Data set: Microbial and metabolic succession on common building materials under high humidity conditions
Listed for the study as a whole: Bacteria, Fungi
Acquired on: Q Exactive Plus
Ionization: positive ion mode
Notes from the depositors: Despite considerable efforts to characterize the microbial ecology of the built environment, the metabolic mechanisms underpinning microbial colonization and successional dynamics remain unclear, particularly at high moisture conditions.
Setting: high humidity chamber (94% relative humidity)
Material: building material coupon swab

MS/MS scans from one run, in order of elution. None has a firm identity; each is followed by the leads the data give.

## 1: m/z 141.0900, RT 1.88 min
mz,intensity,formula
55.055,15,C4H7+ loss of C4H6O2
67.055,23,C5H7+ loss of C3H6O2
81.070,34,C6H9+ loss of C2H4O2
85.029,9,C4H5O2+ loss of C4H8
87.044,9,C4H7O2+ loss of C4H6
88.076,20,
95.049,14,C6H7O+ loss of C2H6O
95.086,100,C7H11+ loss of CH2O2
97.065,11,C6H9O+ loss of C2H4O
99.081,11,C6H11O+ loss of C2H2O
113.964,36,
123.081,21,C8H11O+ loss of H2O
123.117,20,
141.091,27,precursor
Interpretation: C8H13O2+; most likely C8H12O2 as [M+H]+. No structure assigned.

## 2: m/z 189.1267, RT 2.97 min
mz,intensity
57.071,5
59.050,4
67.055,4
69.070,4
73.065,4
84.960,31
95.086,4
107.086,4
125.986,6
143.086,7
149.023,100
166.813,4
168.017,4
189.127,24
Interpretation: By mass alone: 143.086 C11H11+, 57.071 C4H9+.

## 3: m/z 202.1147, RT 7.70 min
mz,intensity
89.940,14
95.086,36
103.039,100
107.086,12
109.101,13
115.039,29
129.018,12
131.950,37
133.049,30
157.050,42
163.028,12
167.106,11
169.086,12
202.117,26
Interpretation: Best ion formula, uncertain: C10H17O4+. The selected precursor is its M+1 isotope peak.

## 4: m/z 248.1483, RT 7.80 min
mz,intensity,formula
59.050,7,C3H7O+ loss of C8H15NO4
83.086,8,C6H11+ loss of C5H11NO5
93.070,10,C7H9+ loss of C4H13NO5
109.101,11,C8H13+ loss of C3H9NO5
111.044,8,C6H7O2+ loss of C5H15NO3
114.091,100,
118.078,32,C9H10+•
133.101,8,C10H13+ loss of CH9NO5
149.096,7,C10H13O+ loss of CH9NO4
159.080,13,C11H11O+ loss of H11NO4
161.096,88,
187.075,8,
204.078,7,
224.927,14,
Interpretation: Best ion formula, uncertain: C11H22NO5+. Another ion of the same compound would help confirm this.

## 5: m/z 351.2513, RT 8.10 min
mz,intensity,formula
67.055,23,C5H7+
74.097,51,
81.070,55,C6H9+
93.070,32,C7H9+
95.086,26,C7H11+
99.044,59,C5H7O2+
109.065,28,C7H9O+
119.085,22,C9H11+
121.101,22,C9H13+
133.101,27,C10H13+
145.100,23,C11H13+
153.090,23,C9H13O2+ loss of C12H22O2
187.097,100,C9H15O4+ loss of C12H20
193.122,30,C12H17O2+ loss of C9H18O2
Interpretation: C21H35O4+; most likely C21H34O4 as [M+H]+. No structure assigned.

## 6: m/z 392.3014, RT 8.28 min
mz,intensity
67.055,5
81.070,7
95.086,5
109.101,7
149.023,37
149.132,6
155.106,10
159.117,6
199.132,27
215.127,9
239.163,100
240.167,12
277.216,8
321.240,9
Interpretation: By mass alone: 159.117 C12H15+, 155.106 C9H15O2+, 149.132 C11H17+, 109.101 C8H13+, 95.086 C7H11+, 81.070 C6H9+, 67.055 C5H7+.

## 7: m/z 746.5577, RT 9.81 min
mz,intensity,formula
57.070,24,C4H9+
71.086,12,C5H11+
87.044,9,C4H7O2+
89.060,100,C4H9O2+
133.086,37,C6H13O3+
148.813,7,
252.963,7,
380.995,7,
422.224,7,
471.424,7,
583.321,8,
598.580,8,
627.276,9,
656.609,7,
Interpretation: C37H80NO13+; most likely C37H76O13 as [M+NH4]+. No structure assigned. Likely class: Organooxygen compounds.
Candidates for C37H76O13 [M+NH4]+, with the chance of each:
- CCCCCCCCCCCCCOCCOCCOCCOCCOCCOCCOCCOCCOCCOCCOCCOCCO 46%
- CC(C)CCCCCCCCCCOCCOCCOCCOCCOCCOCCOCCOCCOCCOCCOCCOCCO 4%
- not listed 50%

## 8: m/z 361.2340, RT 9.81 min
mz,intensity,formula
81.070,2,
95.086,3,
105.034,41,C7H5O+
106.037,4,
109.101,3,
145.064,4,C10H9O+
163.075,100,C10H11O2+ loss of C10H23NaO2
164.079,19,
361.235,11,precursor
Interpretation: Best ion formula, uncertain: C20H34NaO4+.

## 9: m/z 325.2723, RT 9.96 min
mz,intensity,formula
67.055,52,C5H7+
81.070,100,C6H9+
91.055,31,C7H7+
93.070,33,C7H9+
95.086,87,C7H11+
107.086,29,C8H11+
109.101,64,C8H13+
121.102,33,C9H13+
123.117,33,C9H15+
133.101,28,C10H13+ loss of C10H24O3
135.117,26,C10H15+ loss of C10H22O3
175.147,26,C13H19+ loss of C7H18O3
245.227,51,C18H29+ loss of C2H8O3
263.236,54,C18H31O+ loss of C2H6O2
Interpretation: Likely the lipid FA 18:2 ester of ethylene glycol (C20H36O3, [M+H]+).

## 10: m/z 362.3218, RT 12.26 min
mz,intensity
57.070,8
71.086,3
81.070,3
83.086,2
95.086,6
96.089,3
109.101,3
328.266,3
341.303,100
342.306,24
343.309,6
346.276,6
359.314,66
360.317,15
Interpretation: By mass alone: 95.086 C7H11+, 57.070 C4H9+.

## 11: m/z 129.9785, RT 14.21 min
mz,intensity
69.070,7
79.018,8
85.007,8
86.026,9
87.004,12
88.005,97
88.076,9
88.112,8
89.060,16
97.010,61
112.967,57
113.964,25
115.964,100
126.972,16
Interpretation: No annotation.

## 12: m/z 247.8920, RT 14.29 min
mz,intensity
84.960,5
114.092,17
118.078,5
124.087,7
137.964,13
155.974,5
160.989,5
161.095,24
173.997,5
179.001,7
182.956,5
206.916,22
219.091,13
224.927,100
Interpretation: No annotation.
